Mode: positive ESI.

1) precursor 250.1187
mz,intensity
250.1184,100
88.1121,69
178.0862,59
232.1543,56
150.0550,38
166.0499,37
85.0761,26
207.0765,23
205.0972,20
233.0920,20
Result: C12H16N3O3+; most likely C12H15N3O3 as [M+H]+. No structure assigned. (p = 0.76). Retention time: 0.5 min.
Peak assignments: 85.0761 C4H9N2+; 150.0550 C8H8NO2+; 166.0499 C8H8NO3+ (loss of C4H8N2); 178.0862 C10H12NO2+ (loss of C2H4N2O); 205.0972 C11H13N2O2+ (loss of CH3NO); 207.0765 C10H11N2O3+ (loss of C2H5N); 233.0920 C12H13N2O3+ (loss of NH3); 250.1184 C12H16N3O3+ (precursor)

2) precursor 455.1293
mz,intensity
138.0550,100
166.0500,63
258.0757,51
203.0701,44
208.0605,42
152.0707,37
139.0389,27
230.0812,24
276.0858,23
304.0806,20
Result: Ranked ion formulas (unconfirmed): C19H23N2O11+ (score 0.67, explains 100%). The first would be C19H22N2O11 as [M+H]+. If C19H23N2O11+: fragments: 304.0806 C15H14NO6+, 276.0858 C14H14NO5+, 258.0757 C14H12NO4+, 230.0812 C13H12NO3+, 208.0605 C10H10NO4+, 203.0701 C12H11O3+, 166.0500 C8H8NO3+, 152.0707 C8H10NO2+, 139.0389 C7H7O3+, 138.0550 C7H8NO2+. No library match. Retention time: 0.5 min.

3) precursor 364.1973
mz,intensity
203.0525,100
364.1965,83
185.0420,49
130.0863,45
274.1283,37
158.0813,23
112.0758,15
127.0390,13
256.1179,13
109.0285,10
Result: By mass alone: 158.0813 C7H12NO3+, 130.0863 C6H12NO2+, 127.0390 C6H7O3+, 112.0758 C6H10NO+, 109.0285 C6H5O2+. Formula: undetermined. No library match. Retention time: 0.5 min.

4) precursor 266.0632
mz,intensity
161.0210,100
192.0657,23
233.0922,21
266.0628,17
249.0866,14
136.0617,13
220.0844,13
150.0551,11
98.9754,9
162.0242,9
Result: Tentative composition C10H13NNaO6+. (p = 0.56). Retention time: 0.5 min.
Peak assignments: 150.0551 C8H8NO2+; 161.0210 C7H6NaO3+; 192.0657 C10H10NO3+ (loss of H3NaO3); 266.0628 C10H13NNaO6+ (precursor)

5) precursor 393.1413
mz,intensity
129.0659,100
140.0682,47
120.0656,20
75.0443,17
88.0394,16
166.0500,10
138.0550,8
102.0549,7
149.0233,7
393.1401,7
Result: By mass alone: 138.0550 C7H8NO2+, 129.0659 C5H9N2O2+, 120.0656 C4H10NO3+, 102.0549 C4H8NO2+, 88.0394 C3H6NO2+, 75.0443 C3H7O2+. Ranked ion formulas (unconfirmed): C18H17N8O3+ (score 0.14, explains 90%). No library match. Retention time: 0.5 min.

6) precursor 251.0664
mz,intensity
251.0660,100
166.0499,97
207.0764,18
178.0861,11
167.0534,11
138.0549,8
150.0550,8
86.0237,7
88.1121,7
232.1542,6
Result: Neutral losses: CO2 to 207.0764. Ranked ion formulas (unconfirmed): C11H11N2O5+ (score 0.88, explains 62%). The first would be C11H10N2O5 as [M+H]+. If C11H11N2O5+: assigned ions: 207.0764 C10H11N2O3+, 166.0499 C8H8NO3+, 150.0550 C8H8NO2+, 138.0549 C7H8NO2+, 86.0237 C3H4NO2+. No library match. Retention time: 0.6 min.

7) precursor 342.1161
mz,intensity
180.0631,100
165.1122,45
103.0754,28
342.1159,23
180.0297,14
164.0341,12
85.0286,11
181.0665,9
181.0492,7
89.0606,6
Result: C13H21NNaO8+; most likely C13H21NO8 as [M+Na]+. No structure assigned. (p = 0.80). Retention time: 0.6 min.
Peak assignments: 85.0286 C4H5O2+; 89.0606 C4H9O2+; 103.0754 C5H11O2+; 164.0341 C8H6NO3+; 165.1122 C7H17O4+; 180.0297 C8H6NO4+; 180.0631 C7H11NNaO3+; 181.0492 C9H9O4+; 342.1159 C13H21NNaO8+ (precursor)

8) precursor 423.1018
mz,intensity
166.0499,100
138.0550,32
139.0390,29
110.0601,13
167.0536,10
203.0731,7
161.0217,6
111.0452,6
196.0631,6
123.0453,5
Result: By mass alone: 139.0390 C7H7O3+, 138.0550 C7H8NO2+, 110.0601 C6H8NO+. Formula: undetermined. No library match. Retention time: 0.6 min.

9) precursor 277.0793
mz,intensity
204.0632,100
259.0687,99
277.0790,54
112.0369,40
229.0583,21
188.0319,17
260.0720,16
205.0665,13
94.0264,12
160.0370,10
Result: Tentative composition C11H14N2NaO5+. Another ion of the same compound would help confirm this. (p = 0.77). Retention time: 0.6 min.
Peak assignments: 94.0264 C3H5NNaO+; 112.0369 C3H7NNaO2+; 160.0370 C7H7NNaO2+; 188.0319 C8H7NNaO3+ (loss of C3H7NO2); 204.0632 C9H11NNaO3+ (loss of C2H3NO2); 229.0583 C10H10N2NaO3+ (loss of CH4O2); 259.0687 C11H12N2NaO4+ (loss of H2O); 277.0790 C11H14N2NaO5+ (precursor)

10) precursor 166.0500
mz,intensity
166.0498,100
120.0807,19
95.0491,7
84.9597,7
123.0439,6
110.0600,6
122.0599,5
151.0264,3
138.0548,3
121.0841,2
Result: Tentative composition C8H8NO3+. This scan alone may not settle the call. (p = 0.80). Retention time: 0.6 min.
Peak assignments: 95.0491 C6H7O+ (loss of C2HNO2); 110.0600 C6H8NO+ (loss of C2O2); 122.0599 C7H8NO+ (loss of CO2); 123.0439 C7H7O2+ (loss of HNCO); 138.0548 C7H8NO2+ (loss of CO); 151.0264 C7H5NO3+•; 166.0498 C8H8NO3+ (precursor)
Candidates for C8H7NO3 [M+H]+, with the chance of each: 5-methoxy-3H-1,3-benzoxazol-2-one, COc1ccc2oc(=O)[nH]c2c1, p=0.06; Coixol, COc1ccc2nc(O)oc2c1, p=0.05; not listed, p=0.89

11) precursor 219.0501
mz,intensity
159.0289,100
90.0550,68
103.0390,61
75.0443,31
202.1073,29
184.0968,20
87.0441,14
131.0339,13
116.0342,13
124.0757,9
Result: C8H11O7+; most likely C8H10O7 as [M+H]+. No structure assigned. This scan alone may not settle the call. (p = 0.72). Retention time: 0.6 min.
Peak assignments: 75.0443 C3H7O2+; 87.0441 C4H7O2+; 103.0390 C4H7O3+; 131.0339 C5H7O4+ (loss of C3H4O3); 159.0289 C6H7O5+ (loss of C2H4O2)

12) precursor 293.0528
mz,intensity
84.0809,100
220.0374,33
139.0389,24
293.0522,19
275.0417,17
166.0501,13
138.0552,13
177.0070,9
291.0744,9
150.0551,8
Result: Neutral losses: H2O to 275.0417. Ranked ion formulas (unconfirmed): C9H14N2O7P+ (score 0.69, explains 70%). The first would be C9H13N2O7P as [M+H]+. If C9H14N2O7P+: peaks explained: 275.0417 C9H12N2O6P+, 220.0374 C7H11NO5P+, 166.0501 C8H8NO3+, 150.0551 C8H8NO2+, 139.0389 C7H7O3+, 138.0552 C7H8NO2+, 84.0809 C5H10N+. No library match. Retention time: 0.6 min.

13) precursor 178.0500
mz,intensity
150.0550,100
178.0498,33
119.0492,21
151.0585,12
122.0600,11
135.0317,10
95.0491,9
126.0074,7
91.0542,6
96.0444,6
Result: C9H8NO3+; most likely C9H7NO3 as [M+H]+. No structure assigned. (p = 0.78). Retention time: 0.6 min.
Peak assignments: 91.0542 C7H7+ (loss of C2HNO3); 95.0491 C6H7O+ (loss of C3HNO2); 96.0444 C5H6NO+ (loss of C4H2O2); 119.0492 C8H7O+ (loss of CHNO2); 122.0600 C7H8NO+ (loss of C2O2); 150.0550 C8H8NO2+ (loss of CO); 178.0498 C9H8NO3+ (precursor)
Candidates for C9H7NO3 [M+H]+, with the chance of each: 5-Methoxyisatin, COc1ccc2c(c1)C(=O)C(=O)N2, p=0.18; not listed, p=0.82

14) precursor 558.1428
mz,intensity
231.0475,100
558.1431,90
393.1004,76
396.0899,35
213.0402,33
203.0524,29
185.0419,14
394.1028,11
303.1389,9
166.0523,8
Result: C21H29NNaO15+; most likely C21H29NO15 as [M+Na]+. No structure assigned. (p = 0.77). Retention time: 0.6 min.
Peak assignments: 185.0419 C6H10NaO5+; 203.0524 C6H12NaO6+; 213.0402 C9H9O6+; 231.0475 C7H12NaO7+; 393.1004 C13H22NaO12+; 396.0899 C15H19NNaO10+; 558.1431 C21H29NNaO15+ (precursor)

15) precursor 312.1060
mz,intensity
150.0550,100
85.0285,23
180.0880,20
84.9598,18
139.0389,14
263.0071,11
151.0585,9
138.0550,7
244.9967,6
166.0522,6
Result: Tentative composition C14H18NO7+. (p = 0.72). Retention time: 0.6 min.
Peak assignments: 85.0285 C4H5O2+; 138.0550 C7H8NO2+; 139.0389 C7H7O3+; 150.0550 C8H8NO2+

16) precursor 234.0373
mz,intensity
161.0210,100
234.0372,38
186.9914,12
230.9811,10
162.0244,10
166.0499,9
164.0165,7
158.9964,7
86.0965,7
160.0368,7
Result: [M+Na]+ of C9H9NO5; best candidate, uncertain: DIMBOA, COc1ccc2c(c1)OC(O)C(=O)N2O. Another ion of the same compound would help confirm this. (p = 0.70). Retention time: 0.6 min.
Peak assignments: 160.0368 C7H7NNaO2+ (loss of C2H2O3); 161.0210 C7H6NaO3+ (loss of C2H3NO2); 166.0499 C8H8NO3+ (loss of CHNaO2); 234.0372 C9H9NNaO5+ (precursor)

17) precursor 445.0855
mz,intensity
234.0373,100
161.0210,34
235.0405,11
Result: Tentative composition C18H18N2NaO10+. (p = 0.89). Retention time: 0.6 min.
Peak assignments: 161.0210 C7H6NaO3+; 234.0373 C9H9NNaO5+

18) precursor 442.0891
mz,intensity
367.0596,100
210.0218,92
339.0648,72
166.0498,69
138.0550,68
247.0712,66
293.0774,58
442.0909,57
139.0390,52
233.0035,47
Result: By mass alone: 138.0550 C7H8NO2+. Formula: undetermined. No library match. Retention time: 0.6 min.

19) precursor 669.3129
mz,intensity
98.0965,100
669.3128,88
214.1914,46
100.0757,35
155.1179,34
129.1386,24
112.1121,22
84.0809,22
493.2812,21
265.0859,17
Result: C34H45N4O10+; most likely C34H44N4O10 as [M+H]+. No structure assigned. (p = 0.75). Retention time: 0.6 min.
Peak assignments: 84.0809 C5H10N+; 98.0965 C6H12N+; 100.0757 C5H10NO+; 112.1121 C7H14N+; 129.1386 C7H17N2+; 155.1179 C8H15N2O+; 214.1914 C11H24N3O+; 265.0859 C17H13O3+; 493.2812 C28H37N4O4+; 669.3128 C34H45N4O10+ (precursor)

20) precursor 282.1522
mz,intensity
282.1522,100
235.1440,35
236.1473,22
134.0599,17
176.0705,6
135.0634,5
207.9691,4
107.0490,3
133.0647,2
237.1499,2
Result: Tentative composition C14H21N2O4+. The selected precursor is its M+1 isotope peak. (p = 0.71). Retention time: 0.6 min.

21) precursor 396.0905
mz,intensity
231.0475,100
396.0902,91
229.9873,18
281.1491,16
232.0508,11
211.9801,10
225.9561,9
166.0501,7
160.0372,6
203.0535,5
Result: [M+Na]+ of C15H19NO10; probably DIMBOA + O-Hex, COc1ccc2c(c1)OC(OC1OC(CO)C(O)C(O)C1O)C(=O)N2O or a near isomer. This scan alone may not settle the call. (p = 0.79). Retention time: 0.7 min.
Peak assignments: 160.0372 C7H7NNaO2+; 166.0501 C8H8NO3+; 203.0535 C6H12NaO6+; 211.9801 C5H3NNaO7+; 231.0475 C7H12NaO7+; 396.0902 C15H19NNaO10+ (precursor)
Candidates for C15H19NO10 [M+Na]+, with the chance of each: DIMBOA + O-Hex, COc1ccc2c(c1)OC(OC1OC(CO)C(O)C(O)C1O)C(=O)N2O, p=0.79; not listed, p=0.21

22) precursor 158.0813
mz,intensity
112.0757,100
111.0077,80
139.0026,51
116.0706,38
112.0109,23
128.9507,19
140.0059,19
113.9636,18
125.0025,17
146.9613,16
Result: [M+H]+ of C7H11NO3; a weak lead is N-acetylproline, CC(=O)N1CCCC1C(=O)O or something close to it. Much of the strong signal is not assigned to this ion. Retention time: 0.7 min.

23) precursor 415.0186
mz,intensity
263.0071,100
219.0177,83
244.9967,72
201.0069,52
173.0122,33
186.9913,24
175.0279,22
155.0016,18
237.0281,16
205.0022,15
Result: Reads as metal adduct ion. (p = 0.69). Retention time: 0.7 min.

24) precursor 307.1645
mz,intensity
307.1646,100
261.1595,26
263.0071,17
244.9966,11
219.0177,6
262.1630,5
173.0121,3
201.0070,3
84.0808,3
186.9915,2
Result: Probably not a sample metabolite as such: calcium adduct ion, CaC10H27N4O4+. (p = 0.60). Retention time: 0.7 min.

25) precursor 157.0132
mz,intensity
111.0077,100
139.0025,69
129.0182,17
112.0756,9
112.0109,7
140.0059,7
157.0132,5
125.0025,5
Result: [M+H-H2O]+ of C6H6O6; a weak lead is Aconitic acid, O=C(O)C=C(CC(=O)O)C(=O)O or something close to it. (p = 0.52). Retention time: 0.7 min.
Peak assignments: 111.0077 C5H3O3+ (loss of CH2O2); 129.0182 C5H5O4+ (loss of CO); 157.0132 C6H5O5+ (precursor)
Candidates, with the chance of each: Citric acid, O=C(O)CC(O)(CC(=O)O)C(=O)O as [M+H-2H2O]+, p=0.30; Aconitic acid, O=C(O)C=C(CC(=O)O)C(=O)O as [M+H-H2O]+, p=0.19; 3,4-dihydroxyhexa-2,4-dienedioic acid, O=C(O)C=C(O)C(O)=CC(=O)O as [M+H-H2O]+, p=0.03; not listed, p=0.48

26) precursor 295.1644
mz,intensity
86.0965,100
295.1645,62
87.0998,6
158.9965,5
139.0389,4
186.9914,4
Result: [M+H]+ of C15H22N2O4; a weak lead is Ile-Tyr, CCC(C)C(N)C(=O)NC(Cc1ccc(O)cc1)C(=O)O or something close to it. Class: Carboxylic acids and derivatives. (p = 0.52). Retention time: 0.7 min.
Peak assignments: 86.0965 C5H12N+; 139.0389 C7H7O3+; 295.1645 C15H23N2O4+ (precursor)
Candidates for C15H22N2O4 [M+H]+, with the chance of each: H-Leu-Tyr-OH, CC(C)CC(N)C(=O)NC(Cc1ccc(O)cc1)C(=O)O, p=0.15; Ile-Tyr, CCC(C)C(N)C(=O)NC(Cc1ccc(O)cc1)C(=O)O, p=0.05; not listed, p=0.80

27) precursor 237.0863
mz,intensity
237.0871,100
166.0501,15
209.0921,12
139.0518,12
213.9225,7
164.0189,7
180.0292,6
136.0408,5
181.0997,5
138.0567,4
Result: Tentative composition C11H13N2O4+. This scan alone may not settle the call. Retention time: 0.7 min.

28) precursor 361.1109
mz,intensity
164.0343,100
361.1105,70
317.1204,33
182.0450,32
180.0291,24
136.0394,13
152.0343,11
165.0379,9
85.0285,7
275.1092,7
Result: C13H22NaO10+; most likely C13H22O10 as [M+Na]+. No structure assigned. Much of the strong signal is not assigned to this ion. Retention time: 0.7 min.

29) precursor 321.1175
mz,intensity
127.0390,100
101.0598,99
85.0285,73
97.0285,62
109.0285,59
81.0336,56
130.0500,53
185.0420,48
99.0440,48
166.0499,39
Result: By mass alone: 130.0500 C5H8NO3+, 109.0285 C6H5O2+, 101.0598 C5H9O2+, 97.0285 C5H5O2+, 85.0285 C4H5O2+, 81.0336 C5H5O+. Formula: undetermined. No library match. Retention time: 0.7 min.

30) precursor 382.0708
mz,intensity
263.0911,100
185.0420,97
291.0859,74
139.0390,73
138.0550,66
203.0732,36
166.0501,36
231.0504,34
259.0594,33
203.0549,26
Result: Ranked ion formulas (unconfirmed): C15H16N3O7S+ (score 0.55, explains 96%). The first would be C15H15N3O7S as [M+H]+. If C15H16N3O7S+: fragments: 263.0911 C14H15O5+, 259.0594 C14H11O5+, 231.0504 C9H11O7+, 203.0549 C8H11O6+, 185.0420 C12H9S+, 166.0501 C8H8NO3+, 139.0390 C7H7O3+, 138.0550 C7H8NO2+. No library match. Retention time: 0.8 min.

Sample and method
Species: Zea mays with Bacillus subtilis
Instrument: Q-Exactive
Preparation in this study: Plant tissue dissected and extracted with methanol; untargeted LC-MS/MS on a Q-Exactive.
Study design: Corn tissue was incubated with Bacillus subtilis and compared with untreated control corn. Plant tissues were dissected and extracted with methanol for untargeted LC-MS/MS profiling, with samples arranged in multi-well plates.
Sample: extract: methanol; treatment: Bacillus subtilis inoculation; material: corn plant tissue
Data set: Corn-Bacillus Interaction V
